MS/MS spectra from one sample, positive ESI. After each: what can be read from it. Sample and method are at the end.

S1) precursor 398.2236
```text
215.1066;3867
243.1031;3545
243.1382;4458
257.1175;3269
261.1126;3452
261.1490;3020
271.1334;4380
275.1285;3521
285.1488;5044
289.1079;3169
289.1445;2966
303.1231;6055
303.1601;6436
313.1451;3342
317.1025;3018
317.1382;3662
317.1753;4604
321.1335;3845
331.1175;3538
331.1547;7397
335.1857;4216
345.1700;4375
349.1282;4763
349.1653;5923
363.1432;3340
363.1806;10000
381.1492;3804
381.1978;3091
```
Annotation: Reads as calcium adduct ion (CaC16H39N2O4Cl+). Retention time: 4.4 min.

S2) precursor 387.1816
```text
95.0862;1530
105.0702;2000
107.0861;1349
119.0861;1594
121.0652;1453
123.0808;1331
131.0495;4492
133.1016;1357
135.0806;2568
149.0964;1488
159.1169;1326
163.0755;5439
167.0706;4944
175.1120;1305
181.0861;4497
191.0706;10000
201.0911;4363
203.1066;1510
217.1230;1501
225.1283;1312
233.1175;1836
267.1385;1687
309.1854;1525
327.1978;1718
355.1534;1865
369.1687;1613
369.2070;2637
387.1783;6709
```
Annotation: Tentative formulas, best first: C22H27O6+ 0.54; C20H24FN4O3+ 0.09. If C22H27O6+: fragments: 309.1854 C21H25O2+, 267.1385 C18H19O2+, 233.1175 C14H17O3+, 225.1283 C16H17O+, 217.1230 C14H17O2+, 203.1066 C13H15O2+, 201.0911 C13H13O2+, 191.0706 C11H11O3+, 181.0861 C10H13O3+, 175.1120 C12H15O+, 167.0706 C9H11O3+, 163.0755 C10H11O2+, 159.1169 C12H15+, 149.0964 C10H13O+, 135.0806 C9H11O+, 133.1016 C10H13+, 131.0495 C9H7O+, 123.0808 C8H11O+, 121.0652 C8H9O+, 119.0861 C9H11+, 107.0861 C8H11+, 105.0702 C8H9+, 95.0862 C7H11+. Retention time: 4.9 min.

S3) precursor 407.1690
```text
93.0706;2001 <C7H9+>
107.0862;2264 <C8H11+>
109.0654;2673 <C7H9O+>
123.0807;2600 <C8H11O+>
135.0810;2297 <C9H11O+>
137.0601;2358 <C8H9O2+>
145.1015;2041 <C11H13+>
151.0760;2042 <C9H11O2+>
163.0761;2184 <C10H11O2+>
173.0967;2625 <C12H13O+>
189.0920;2219 <C12H13O2+>
201.0922;2307 <C13H13O2+>
203.1077;1990 <C13H15O2+>
217.0861;2148 <C13H13O3+>
231.1027;1959 <C14H15O3+>
283.1332;2524 <C18H19O3+>
287.1287;2438 <C17H19O4+>
297.1132;2203 <C18H17O4+>
297.1493;2036 <C19H21O3+>
311.1277;2734 <C19H19O4+ loss of C2H8O4>
329.1389;2627 <C19H21O5+ loss of C2H6O3>
329.1766;1975 <C20H25O4+ loss of CH2O4>
343.1913;1981
371.1860;2722
375.1422;2834
389.1552;2673
389.2017;2542
407.1699;10000 <C21H27O8+ (precursor)>
```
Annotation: C21H27O8+; most likely C21H26O8 as [M+H]+. No structure assigned. A better scan would help confirm this. Retention time: 4.2 min.
Structure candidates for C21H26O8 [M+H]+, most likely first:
  Ailantinol A, COC(=O)C(C)C1CC(=O)OC2CC3C(C)=CC(=O)C(O)C3(C)C3C(=O)OCC213 (14%)
  not listed (86%)

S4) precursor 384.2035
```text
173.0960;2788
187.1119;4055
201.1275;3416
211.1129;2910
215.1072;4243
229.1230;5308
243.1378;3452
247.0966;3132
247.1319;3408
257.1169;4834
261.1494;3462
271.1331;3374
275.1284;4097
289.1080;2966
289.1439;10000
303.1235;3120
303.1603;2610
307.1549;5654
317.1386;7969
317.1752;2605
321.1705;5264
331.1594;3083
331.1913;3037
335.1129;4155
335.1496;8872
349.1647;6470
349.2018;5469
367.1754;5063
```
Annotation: Reads as metal adduct ion. Retention time: 4.6 min.

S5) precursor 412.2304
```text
93.0705;4851 <C7H9+>
105.0702;3049 <C8H9+>
107.0861;2986 <C8H11+>
109.1017;2219 <C8H13+>
121.0655;2367 <C8H9O+>
123.0809;2500 <C8H11O+>
133.1014;8550 <C10H13+>
149.0599;8398 <C9H9O2+>
151.1117;5078 <C10H15O+>
167.0706;2366 <C9H11O3+>
177.0550;7065 <C10H9O3+>
191.0704;6567 <C11H11O3+>
195.0655;10000 <C10H11O4+>
209.0818;2571 <C11H13O4+>
213.0755;5884 <C10H13O5+>
243.1379;2096 <C16H19O2+>
285.1487;3206 <C18H21O3+>
299.1645;2744
303.1239;2338
317.1388;3027
317.1757;3843 <C19H25O4+ loss of H10NNaO3>
331.1556;2537
335.1501;2279
345.1702;5034
363.1419;2786
363.1811;5601
377.1968;5796
395.2087;6772
```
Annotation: Ion formula probably C19H35NNaO7+. This ion alone may not settle the call. Retention time: 5.0 min.

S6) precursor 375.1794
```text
95.0862;1786 <C7H11+>
103.0548;1776 <C8H7+>
107.0860;2142 <C8H11+>
119.0860;2041 <C9H11+>
121.0652;2355 <C8H9O+>
123.0807;1703 <C8H11O+>
131.0494;9756 <C9H7O+>
135.0808;1987 <C9H11O+>
149.0601;2424 <C9H9O2+>
161.0966;1807 <C11H13O+>
163.0756;2052 <C10H11O2+>
173.0964;2155 <C12H13O+>
175.1122;1771 <C12H15O+>
199.1120;2035 <C14H15O+>
255.1382;1935 <C17H19O2+>
297.1131;2010 <C18H17O4+ loss of C3H10O2>
297.1492;2808 <C19H21O3+ loss of C2H6O3>
301.1443;2004 <C18H21O4+ loss of C3H6O2>
311.1642;1932 <C20H23O3+ loss of CH2O2 + H2O>
315.1240;2020 <C18H19O5+ loss of C3H8O>
315.1598;2930 <C19H23O4+ loss of C2H4O2>
329.1772;2192 <C20H25O4+ loss of CH2O2>
343.1546;2112 <C20H23O5+ loss of CH4O>
343.2014;2791
357.1337;1969
357.1695;4150 <C21H25O5+ loss of H2O>
357.2073;2238
375.1800;10000 <C21H27O6+ (precursor)>
```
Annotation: Ion formula probably C21H27O6+. Retention time: 4.4 min.
Structure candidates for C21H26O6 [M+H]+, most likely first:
  COC1=CC(C)C2CC3OC(=O)C4C(C)=C(OC)C(=O)C(C2(C)C1=O)C34C (4%)
  2-Desmethylquassin, COC1=C(C)C2CC(=O)OC3CC4C(C)C=C(O)C(=O)C4(C)C(C1=O)C32C (4%)
  COC1=CC(C)C2CC3OC(=O)CC4C(C)=C(O)C(=O)C(C2(C)C1=O)C34C (3%)
  not listed (89%)

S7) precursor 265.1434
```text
107.0860;1542 <C8H11+>
119.0495;2167 <C8H7O+>
119.0860;2742 <C9H11+>
131.0856;3018 <C10H11+>
133.1017;1959 <C10H13+>
135.1171;10000 <C10H15+>
145.1015;1998 <C11H13+>
159.0808;2150 <C11H11O+>
159.1169;3196 <C12H15+>
163.0759;1466 <C10H11O2+>
171.1169;1626 <C13H15+ loss of C2H6O4>
173.1326;4829 <C13H17+ loss of C2H4O4>
177.0914;2396 <C11H13O2+ loss of C4H8O2>
177.1277;1425 <C12H17O+ loss of C3H4O3>
187.1125;2546 <C13H15O+ loss of C2H6O3>
191.0710;1412 <C11H11O3+ loss of C4H10O>
191.1068;2419 <C12H15O2+ loss of C3H6O2>
192.1385;8589
201.1280;1790 <C14H17O+ loss of CH2O2 + H2O>
205.0860;2417 <C12H13O3+ loss of C3H8O>
205.1226;4131 <C13H17O2+ loss of C2H4O2>
215.1433;1727
219.1384;4087 <C14H19O2+ loss of CH2O2>
233.1182;1984 <C14H17O3+ loss of CH4O>
233.1535;2952
247.1329;3545 <C15H19O3+ loss of H2O>
247.1696;4485
265.1443;4243 <C15H21O4+ (precursor)>
```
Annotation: C15H21O4+; most likely C15H20O4 as [M+H]+. No structure assigned. Retention time: 4.6 min.

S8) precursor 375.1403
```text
93.0705;238
95.0498;221
95.0861;210
103.0548;1616 <C8H7+>
121.0652;510 <C8H9O+>
131.0494;10000 <C9H7O+>
139.0755;217
149.0600;1351 <C9H9O2+>
167.0703;386
177.0549;1174 <C10H9O3+>
191.0706;634 <C11H11O3+>
195.0654;2030 <C10H11O4+>
213.0757;1015 <C10H13O5+>
227.0902;406 <C9H16NaO5+>
283.1333;230
297.1490;234
315.1599;255
325.1086;230
343.1541;256
343.1918;214
357.1328;548 <C18H22NaO6+ loss of H2O>
357.2052;284
375.1407;270 <C18H24NaO7+ (precursor)>
```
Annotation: Ion formula probably C18H24NaO7+. This ion alone may not settle the call. Retention time: 4.8 min.

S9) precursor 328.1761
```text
159.0442;2037 <C10H7O2+>
159.1168;1550 <C12H15+>
177.0909;1545 <C11H13O2+>
186.1490;1921 <C10H20NO2+>
187.0394;2137
187.1120;2837 <C13H15O+>
191.1071;2041 <C12H15O2+>
205.1224;2688 <C13H17O2+>
215.1077;2123 <C14H15O2+>
219.0655;10000
219.0992;1912
219.1379;1940 <C14H19O2+>
233.0819;1530 <C13H13O4+ loss of C3H13NO2>
233.1176;4990 <C14H17O3+ loss of C2H9NO3>
233.1539;2252 <C15H21O2+ loss of CH5NO4>
247.1326;2039
247.1695;1619
251.0916;3462 <C13H15O5+ loss of C3H11NO>
251.1279;2981 <C14H19O4+ loss of C2H7NO2>
261.1125;3496 <C15H17O4+ loss of CH9NO2>
261.1486;2551
265.1438;2959 <C15H21O4+ loss of CH5NO2>
275.1631;1918
279.0872;3733
279.1233;3623 <C15H19O5+ loss of CH7NO>
293.1388;5522 <C16H21O5+ loss of H2O + NH3>
293.1751;2830
311.1497;4011 <C16H23O6+ loss of NH3>
```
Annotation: C16H26NO6+; most likely C16H22O6 as [M+NH4]+. No structure assigned. Retention time: 4.2 min.

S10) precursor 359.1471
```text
95.0860;918 <C7H11+>
103.0546;1310 <C8H7+>
105.0703;622 <C8H9+>
109.0653;527 <C7H9O+>
123.0809;3604 <C8H11O+>
131.0495;10000 <C9H7O+>
133.0650;859 <C9H9O+>
151.0756;6431 <C9H11O2+>
161.0602;544 <C10H9O2+>
173.0963;607 <C12H13O+>
179.0706;2468 <C10H11O3+>
193.0869;570 <C11H13O3+>
197.0810;1251 <C10H13O4+>
211.0968;1771 <C11H15O4+>
229.1231;571 <C15H17O2+>
281.1541;706
285.1490;640 <C18H21O3+ loss of H3NaO3>
285.1847;552
299.1290;563 <C18H19O4+ loss of H5NaO2>
299.1651;1178
299.2018;554
327.1224;938 <C17H20NaO5+ loss of CH4O>
327.1596;906
327.1953;671
341.1387;558
341.1751;867
341.2118;779
359.1473;968 <C18H24NaO6+ (precursor)>
```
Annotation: Ion formula probably C18H24NaO6+. This ion alone may not settle the call. Retention time: 5.1 min.

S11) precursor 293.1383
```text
107.0861;2000 <C8H11+>
131.0858;1978 <C10H11+>
145.1015;3347 <C11H13+>
159.0805;2769 <C11H11O+>
159.1172;2683 <C12H15+>
173.0596;2429 <C11H9O2+>
173.0964;5962 <C12H13O+>
187.0757;2063 <C12H11O2+>
187.1122;3601 <C13H15O+>
200.1363;1898
201.0548;2573
201.0913;4636 <C13H13O2+ loss of C3H8O3>
201.1288;1896 <C14H17O+ loss of C2H4O4>
205.1226;2529 <C13H17O2+ loss of C3H4O3>
215.1068;5034 <C14H15O2+ loss of C2H6O3>
215.1417;2279
219.1020;3301 <C13H15O3+ loss of C3H6O2>
233.0815;3567 <C13H13O4+ loss of C3H8O>
233.1175;7358 <C14H17O3+ loss of C2H4O2>
233.1530;2627
243.1028;2094 <C15H15O3+ loss of CH6O2>
252.1571;10000
261.0759;2588
261.1125;5283 <C15H17O4+ loss of CH4O>
261.1495;3030
275.1295;2693 <C16H19O4+ loss of H2O>
275.1655;3472
293.1395;5713 <C16H21O5+ (precursor)>
```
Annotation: Composition C16H21O5+; not identified further. Retention time: 4.6 min.

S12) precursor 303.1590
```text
81.0705;2029 <C6H9+>
93.0706;1467 <C7H9+>
95.0863;1758 <C7H11+>
119.0862;1924 <C9H11+>
121.1017;1449 <C9H13+>
133.1018;2032 <C10H13+>
145.1017;1534 <C11H13+>
157.1013;1592 <C12H13+>
159.1172;1943 <C12H15+>
171.1172;1537 <C13H15+>
173.0967;2235 <C12H13O+>
183.1172;1726 <C14H15+>
187.1121;1947 <C13H15O+>
197.1342;1476
201.0917;1731 <C13H13O2+>
215.1073;1946 <C14H15O2+ loss of C4H8O2>
225.1277;2539 <C16H17O+ loss of C2H6O3>
229.0871;2666 <C14H13O3+ loss of C4H10O>
229.1230;2288 <C15H17O2+ loss of C3H6O2>
243.1009;3044
243.1370;4236
243.1759;1530
257.1548;1584 <C17H21O2+ loss of CH2O2>
271.0978;1986
271.1336;3162 <C17H19O3+ loss of CH4O>
285.1491;2954 <C18H21O3+ loss of H2O>
285.1851;2384
303.1591;10000 <C18H23O4+ (precursor)>
```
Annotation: Composition C18H23O4+; not identified further. Retention time: 5.0 min.

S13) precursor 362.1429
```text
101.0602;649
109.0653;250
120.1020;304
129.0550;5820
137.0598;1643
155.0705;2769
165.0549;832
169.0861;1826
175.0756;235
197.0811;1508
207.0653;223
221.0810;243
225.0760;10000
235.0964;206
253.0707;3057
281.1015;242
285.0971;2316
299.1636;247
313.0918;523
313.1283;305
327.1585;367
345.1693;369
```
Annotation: Small ions: 129.0550 C6H9O3+, 101.0602 C5H9O2+. Tentative formulas, best first: C13H25NNaO9+ 0.08. Retention time: 4.6 min.

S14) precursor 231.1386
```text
83.0499;2917 <C5H7O+>
93.0704;2101 <C7H9+>
97.0655;1927 <C6H9O+>
119.0858;2732 <C9H11+>
121.0652;4736 <C8H9O+>
125.0600;2389 <C7H9O2+>
139.0755;4143 <C8H11O2+ loss of C7H8>
143.0854;2482 <C11H11+ loss of C4H8O2>
145.1020;1493 <C11H13+ loss of C4H6O2>
147.0811;1617 <C10H11O+ loss of C5H8O>
149.0601;3132 <C9H9O2+ loss of C6H10>
157.0865;7056
157.1015;2490 <C12H13+ loss of C3H6O2>
161.0968;1243 <C11H13O+ loss of C4H6O>
167.0707;2559
171.0811;1533 <C12H11O+ loss of C3H8O>
171.1173;2360 <C13H15+ loss of C2H4O2>
175.0765;1431 <C11H11O2+ loss of C4H8>
185.0967;2466 <C13H13O+ loss of C2H6O>
185.1327;2642 <C14H17+ loss of CH2O2>
189.0916;1279 <C12H13O2+ loss of C3H6>
189.1281;1493 <C13H17O+ loss of C2H2O>
199.0760;1432
203.1075;1236 <C13H15O2+ loss of C2H4>
203.1433;2969 <C14H19O+ loss of CO>
213.0917;2142
213.1279;2346 <C15H17O+ loss of H2O>
231.1389;10000 <C15H19O2+ (precursor)>
```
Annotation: Composition C15H19O2+; not identified further. Retention time: 4.1 min.

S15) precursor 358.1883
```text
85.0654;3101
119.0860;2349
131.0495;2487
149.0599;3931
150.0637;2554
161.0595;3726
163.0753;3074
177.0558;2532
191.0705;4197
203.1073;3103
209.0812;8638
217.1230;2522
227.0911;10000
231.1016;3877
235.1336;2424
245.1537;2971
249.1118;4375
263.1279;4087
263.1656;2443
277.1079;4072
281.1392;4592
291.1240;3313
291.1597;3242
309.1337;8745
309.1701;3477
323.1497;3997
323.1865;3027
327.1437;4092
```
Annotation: Small ions: 119.0860 C9H11+, 85.0654 C5H9O+. Retention time: 4.7 min.

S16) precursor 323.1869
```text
99.0447;4216 <C5H7O2+>
157.1012;5107 <C12H13+>
161.0962;3433 <C11H13O+>
165.0912;4829 <C10H13O2+>
171.1169;6216 <C13H15+>
175.1112;3154
185.1330;3047 <C14H17+>
187.1119;3003 <C13H15O+>
189.0912;3765 <C12H13O2+>
189.1275;3215 <C13H17O+>
199.1124;10000
203.1070;5078 <C13H15O2+>
213.1277;7373 <C15H17O+>
217.0870;5435
217.1228;7554 <C14H17O2+>
231.1019;8618
231.1377;6255
241.1220;5503
245.1540;4326 <C16H21O2+ loss of C2H6O3>
249.1116;3381
249.1479;3203
259.1334;4919 <C16H19O3+ loss of C2H8O2>
263.1285;4189 <C15H19O4+ loss of C3H8O>
273.1492;5718 <C17H21O3+ loss of CH6O2>
291.1230;3806
291.1597;9360 <C17H23O4+ loss of CH4O>
305.1752;7041 <C18H25O4+ loss of H2O>
323.1860;4285 <C18H27O5+ (precursor)>
```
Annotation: Ion formula probably C18H27O5+. Retention time: 4.9 min.

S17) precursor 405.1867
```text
81.0708;867 <C6H9+>
95.0499;1005 <C6H7O+>
95.0863;865 <C7H11+>
105.0703;1008 <C8H9+>
107.0861;880 <C8H11+>
109.0652;880 <C7H9O+>
119.0859;872 <C9H11+>
121.0653;2788 <C8H9O+>
123.0445;925 <C7H7O2+>
131.0495;1055 <C9H7O+>
135.0808;1398 <C9H11O+>
145.1013;1183 <C11H13+>
147.0445;968 <C9H7O2+>
151.0758;991 <C9H11O2+>
155.0705;2429 <C8H11O3+>
161.0968;896 <C11H13O+>
167.0705;10000 <C9H11O3+>
173.0965;1840 <C12H13O+>
181.0861;5996 <C10H13O3+>
183.0655;2469 <C9H11O4+>
195.1019;2070 <C11H15O3+>
201.0913;9468 <C13H13O2+>
233.1174;5044 <C14H17O3+>
251.1270;1225 <C12H20NaO4+>
327.1593;918 <C20H23O4+ loss of H7NaO3>
327.1964;948
373.1628;1147 <C19H26NaO6+ loss of CH4O>
405.1858;3560 <C20H30NaO7+ (precursor)>
```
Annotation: Ion formula probably C20H30NaO7+. This ion alone may not settle the call. Retention time: 5.0 min.

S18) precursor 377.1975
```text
95.0863;1970 <C7H11+>
109.0654;1865 <C7H9O+>
135.0806;1998 <C9H11O+>
157.1014;1881 <C12H13+>
211.1130;2142 <C15H15O+>
213.1270;1888
215.1078;1854 <C14H15O2+>
225.1284;2537 <C16H17O+>
227.1075;1837 <C15H15O2+>
229.1224;2363 <C15H17O2+>
239.1077;2678
243.1389;2161 <C16H19O2+>
257.1181;2625 <C16H17O3+>
257.1533;1843
271.1334;2930 <C17H19O3+>
281.1209;1873
285.1490;3428 <C18H21O3+ loss of C3H8O3>
299.1287;3379 <C18H19O4+ loss of C3H10O2>
299.1652;3298 <C19H23O3+ loss of C2H6O3>
313.1440;1953 <C19H21O4+ loss of C2H8O2>
313.1809;1886 <C20H25O3+ loss of CH2O2 + H2O>
317.1399;2371 <C18H21O5+ loss of C3H8O>
327.1601;1897 <C20H23O4+ loss of CH6O2>
341.1756;1892 <C21H25O4+ loss of 2 H2O>
345.1348;2388
359.1490;2549
359.1867;4150 <C21H27O5+ loss of H2O>
377.1966;10000 <C21H29O6+ (precursor)>
```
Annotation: C21H29O6+; most likely C21H28O6 as [M+H]+. No structure assigned. Retention time: 4.2 min.

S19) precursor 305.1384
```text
135.0809;2051 <C9H11O+>
157.1016;2629 <C12H13+>
161.0961;1847 <C11H13O+>
171.1167;2347 <C13H15+>
185.0963;3103 <C13H13O+>
189.0910;2172 <C12H13O2+>
199.1117;3276 <C14H15O+>
203.1064;2849 <C13H15O2+>
213.0910;2013 <C14H13O2+ loss of C3H8O3>
217.0860;1973 <C13H13O3+ loss of C4H8O2>
217.1217;2286
227.0706;2271 <C14H11O3+ loss of C3H10O2>
227.1066;3062 <C15H15O2+ loss of C2H6O3>
227.1427;1824
231.1010;3201
231.1379;1798 <C15H19O2+ loss of C2H2O3>
241.1598;2223
245.0806;3018 <C14H13O4+ loss of C3H8O>
245.1165;4434
245.1537;2415
259.1337;2494 <C16H19O3+ loss of CH2O2>
259.1697;5210
273.0774;2837
273.1148;3196
287.0931;2507
287.1290;3145 <C17H19O4+ loss of H2O>
287.1650;4880
305.1385;10000 <C17H21O5+ (precursor)>
```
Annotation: Composition C17H21O5+; not identified further. Retention time: 4.2 min.
Structure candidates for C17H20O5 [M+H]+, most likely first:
  Bigelovin, C=C1C(=O)OC2CC(C)C3C=CC(=O)C3(C)C(OC(C)=O)C12 (13%)
  C=C1C(=O)OC2C1C(OC(C)=O)CC(C)C1=CCC(=O)C12C (13%)
  C=C1CC(OC(C)=O)C2C(=C)C(=O)OC2C2C(C)C(=O)CC12 (7%)
  not listed (67%)

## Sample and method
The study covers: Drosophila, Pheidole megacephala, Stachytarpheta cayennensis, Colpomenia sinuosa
Acquired on: Q Exactive
Preparation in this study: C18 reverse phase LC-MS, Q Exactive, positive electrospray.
Run details: extract: methanol (100%); material: seawater dissolved organic matter; latitude and longitude as deposited: 21.62 N, 158.01 W; method: C18 reverse phase, positive mode, Q Exactive
Study: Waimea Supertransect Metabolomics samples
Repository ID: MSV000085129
